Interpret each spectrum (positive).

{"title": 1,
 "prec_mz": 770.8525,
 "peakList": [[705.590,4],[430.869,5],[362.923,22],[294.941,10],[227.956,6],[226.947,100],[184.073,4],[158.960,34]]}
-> Likely salt cluster ion: C11H7O18F6Na10+. Eluted at 11.2 min.

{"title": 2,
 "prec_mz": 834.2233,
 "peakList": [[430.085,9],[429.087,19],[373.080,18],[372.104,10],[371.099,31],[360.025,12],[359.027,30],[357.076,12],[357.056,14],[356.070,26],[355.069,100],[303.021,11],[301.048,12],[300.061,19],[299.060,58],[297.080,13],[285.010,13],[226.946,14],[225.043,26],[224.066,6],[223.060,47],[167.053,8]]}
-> Reads as siloxane background ion. Eluted at 10.0 min.

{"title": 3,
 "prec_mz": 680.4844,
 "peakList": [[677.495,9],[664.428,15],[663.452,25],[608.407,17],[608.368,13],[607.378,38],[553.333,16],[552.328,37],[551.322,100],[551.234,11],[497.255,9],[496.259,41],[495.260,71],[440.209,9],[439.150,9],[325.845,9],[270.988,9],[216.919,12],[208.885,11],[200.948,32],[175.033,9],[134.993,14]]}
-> Best ion formula, uncertain: C42H67NO4P+. A better scan would help confirm this. Eluted at 10.0 min.
Fragment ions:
663.452 C42H64O4P+ loss of NH3
551.322 C34H48O4P+
496.259 C29H39NO4P+
495.260 C30H40O4P+

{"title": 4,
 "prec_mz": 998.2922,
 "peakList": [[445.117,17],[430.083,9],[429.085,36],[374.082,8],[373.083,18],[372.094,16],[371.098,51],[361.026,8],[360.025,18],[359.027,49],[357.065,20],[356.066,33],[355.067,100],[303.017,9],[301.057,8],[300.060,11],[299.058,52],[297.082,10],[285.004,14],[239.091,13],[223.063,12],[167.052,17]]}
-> Reads as siloxane background ion. Eluted at 10.1 min.

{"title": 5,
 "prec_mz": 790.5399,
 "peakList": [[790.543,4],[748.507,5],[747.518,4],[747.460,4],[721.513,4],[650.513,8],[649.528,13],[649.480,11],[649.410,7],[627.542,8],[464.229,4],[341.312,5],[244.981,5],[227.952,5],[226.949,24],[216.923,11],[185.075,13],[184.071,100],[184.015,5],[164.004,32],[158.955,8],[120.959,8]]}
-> Best ion formula, uncertain: C45H77NO8P+. Eluted at 10.5 min.
Fragment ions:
747.518 C44H76O7P+ loss of HNCO
721.513 C42H74O7P+ loss of C3H3NO
649.410 C37H62O7P+
244.981 C8H6O7P+
184.071 C5H15NO4P+
184.015 C7H7NO3P+

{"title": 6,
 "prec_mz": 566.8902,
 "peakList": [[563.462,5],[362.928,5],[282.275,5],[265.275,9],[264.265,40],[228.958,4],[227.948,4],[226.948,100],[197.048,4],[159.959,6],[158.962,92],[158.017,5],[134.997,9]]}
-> Reads as inorganic or metal-containing ion. Eluted at 10.0 min.

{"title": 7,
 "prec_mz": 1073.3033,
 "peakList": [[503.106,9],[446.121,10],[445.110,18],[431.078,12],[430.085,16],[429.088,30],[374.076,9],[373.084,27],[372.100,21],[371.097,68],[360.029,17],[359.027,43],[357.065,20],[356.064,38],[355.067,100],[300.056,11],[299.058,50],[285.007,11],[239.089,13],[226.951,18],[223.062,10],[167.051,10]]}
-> Reads as siloxane background ion. Eluted at 10.7 min.

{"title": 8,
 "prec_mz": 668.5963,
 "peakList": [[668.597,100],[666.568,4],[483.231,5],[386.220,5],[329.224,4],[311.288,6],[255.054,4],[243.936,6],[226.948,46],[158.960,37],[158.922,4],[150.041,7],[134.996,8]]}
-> Best ion formula, uncertain: C42H79NNaO3+. This ion alone may not settle the call. Eluted at 10.6 min.

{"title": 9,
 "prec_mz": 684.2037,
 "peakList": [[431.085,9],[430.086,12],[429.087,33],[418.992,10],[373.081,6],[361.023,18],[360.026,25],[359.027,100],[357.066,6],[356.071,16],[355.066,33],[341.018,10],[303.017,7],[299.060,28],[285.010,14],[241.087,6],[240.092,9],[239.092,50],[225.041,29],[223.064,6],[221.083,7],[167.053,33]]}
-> Reads as siloxane background ion. Eluted at 10.2 min.

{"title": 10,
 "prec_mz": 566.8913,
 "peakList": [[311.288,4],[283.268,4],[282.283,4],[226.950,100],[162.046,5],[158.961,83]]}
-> Reads as inorganic or metal-containing ion. Eluted at 10.5 min.

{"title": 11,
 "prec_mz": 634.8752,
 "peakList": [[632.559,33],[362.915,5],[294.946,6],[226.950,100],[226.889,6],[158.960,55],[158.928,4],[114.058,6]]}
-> Reads as inorganic or metal-containing ion. Eluted at 10.2 min.

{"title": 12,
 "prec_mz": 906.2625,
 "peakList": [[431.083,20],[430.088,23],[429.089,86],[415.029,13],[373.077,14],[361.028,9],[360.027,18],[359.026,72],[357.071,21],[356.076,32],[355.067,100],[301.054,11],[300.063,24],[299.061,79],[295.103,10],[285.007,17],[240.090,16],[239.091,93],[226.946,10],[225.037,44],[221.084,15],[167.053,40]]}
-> Reads as siloxane background ion. Eluted at 10.9 min.

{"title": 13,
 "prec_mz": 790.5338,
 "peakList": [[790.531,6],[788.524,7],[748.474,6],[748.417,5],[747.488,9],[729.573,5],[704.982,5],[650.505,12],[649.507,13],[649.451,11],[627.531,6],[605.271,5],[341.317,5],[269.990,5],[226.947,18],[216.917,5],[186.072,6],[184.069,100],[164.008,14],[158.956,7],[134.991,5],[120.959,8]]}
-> Best ion formula, uncertain: C45H77NO8P+. Some main peaks are unassigned, so the spectrum may be mixed. Eluted at 10.7 min.

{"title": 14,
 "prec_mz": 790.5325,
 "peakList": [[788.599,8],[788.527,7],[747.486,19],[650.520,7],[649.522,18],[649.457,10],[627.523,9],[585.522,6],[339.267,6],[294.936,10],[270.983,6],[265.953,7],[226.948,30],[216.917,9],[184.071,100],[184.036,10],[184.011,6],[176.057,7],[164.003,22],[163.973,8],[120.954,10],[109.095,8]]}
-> Best ion formula, uncertain: C45H77NO8P+. Eluted at 10.8 min.
Fragment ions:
747.486 C43H72O8P+ loss of C2H5N
650.520 C39H73NO4P+
649.522 C40H74O4P+
585.522 C39H69O3+
339.267 C24H35O+
184.071 C5H15NO4P+
163.973 C3H3NO5P+

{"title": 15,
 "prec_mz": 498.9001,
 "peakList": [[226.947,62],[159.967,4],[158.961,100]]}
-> Reads as inorganic or metal-containing ion. Eluted at 11.1 min.

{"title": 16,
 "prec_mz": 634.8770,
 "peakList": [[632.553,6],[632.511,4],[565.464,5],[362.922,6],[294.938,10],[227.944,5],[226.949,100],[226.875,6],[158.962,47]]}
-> Reads as inorganic or metal-containing ion. Eluted at 10.3 min.

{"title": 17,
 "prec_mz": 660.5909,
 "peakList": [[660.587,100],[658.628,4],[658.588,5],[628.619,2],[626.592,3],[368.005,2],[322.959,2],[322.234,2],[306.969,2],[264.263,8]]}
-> Best ion formula, uncertain: C40H79NNaO4+. A better scan would help confirm this. Eluted at 10.9 min.

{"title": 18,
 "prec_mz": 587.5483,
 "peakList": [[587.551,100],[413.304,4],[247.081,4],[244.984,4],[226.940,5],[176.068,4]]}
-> Reads as inorganic or metal-containing ion. A better scan would help confirm this. Eluted at 10.6 min.

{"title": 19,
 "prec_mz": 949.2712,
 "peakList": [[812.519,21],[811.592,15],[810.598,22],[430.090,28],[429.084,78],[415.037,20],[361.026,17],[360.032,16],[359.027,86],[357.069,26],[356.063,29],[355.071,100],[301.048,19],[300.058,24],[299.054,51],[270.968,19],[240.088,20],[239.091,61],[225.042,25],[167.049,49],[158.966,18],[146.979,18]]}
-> Reads as siloxane background ion. Eluted at 11.0 min.

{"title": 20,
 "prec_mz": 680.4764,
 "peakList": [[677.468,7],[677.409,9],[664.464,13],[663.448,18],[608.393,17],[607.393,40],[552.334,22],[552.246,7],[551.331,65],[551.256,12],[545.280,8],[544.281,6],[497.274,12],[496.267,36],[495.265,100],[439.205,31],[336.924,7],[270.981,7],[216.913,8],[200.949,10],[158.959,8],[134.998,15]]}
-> Likely Tris(2,4-di-tert-butylphenyl)phosphate, CC(C)(C)c1ccc(OP(=O)(Oc2ccc(C(C)(C)C)cc2C(C)(C)C)Oc2ccc(C(C)(C)C)cc2C(C)(C)C)c(C(C)(C)C)c1 (C42H63O4P, [M+NH4]+). Class: Organic phosphoric acids and derivatives. A better scan would help confirm this. Eluted at 10.0 min.
Fragment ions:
663.448 C42H64O4P+ loss of NH3
497.274 C30H42O4P+
495.265 C30H40O4P+
Chance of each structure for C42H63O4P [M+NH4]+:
Tris(2,4-di-tert-butylphenyl)phosphate, CC(C)(C)c1ccc(OP(=O)(Oc2ccc(C(C)(C)C)cc2C(C)(C)C)Oc2ccc(C(C)(C)C)cc2C(C)(C)C)c(C(C)(C)C)c1: 0.75
other: 0.25

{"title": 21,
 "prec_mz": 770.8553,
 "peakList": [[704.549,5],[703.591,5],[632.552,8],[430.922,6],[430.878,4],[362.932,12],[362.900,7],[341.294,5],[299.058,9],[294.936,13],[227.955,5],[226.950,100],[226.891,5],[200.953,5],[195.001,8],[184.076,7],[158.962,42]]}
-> Likely salt cluster ion: C11H7O18F6Na10+. A better scan would help confirm this. Eluted at 10.3 min.

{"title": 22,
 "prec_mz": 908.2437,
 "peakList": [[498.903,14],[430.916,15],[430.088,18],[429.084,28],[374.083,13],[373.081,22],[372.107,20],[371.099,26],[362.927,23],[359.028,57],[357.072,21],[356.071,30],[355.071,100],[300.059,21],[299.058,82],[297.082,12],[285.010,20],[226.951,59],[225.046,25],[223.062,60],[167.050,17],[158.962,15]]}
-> Reads as siloxane background ion. Eluted at 10.6 min.

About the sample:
Source given for the study: animalia
Instrument: maXis
Preparation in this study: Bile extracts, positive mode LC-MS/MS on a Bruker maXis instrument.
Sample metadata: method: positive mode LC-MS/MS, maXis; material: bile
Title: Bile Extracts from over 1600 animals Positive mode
Tags: Bile Acids, Animals, Bile Salts
MassIVE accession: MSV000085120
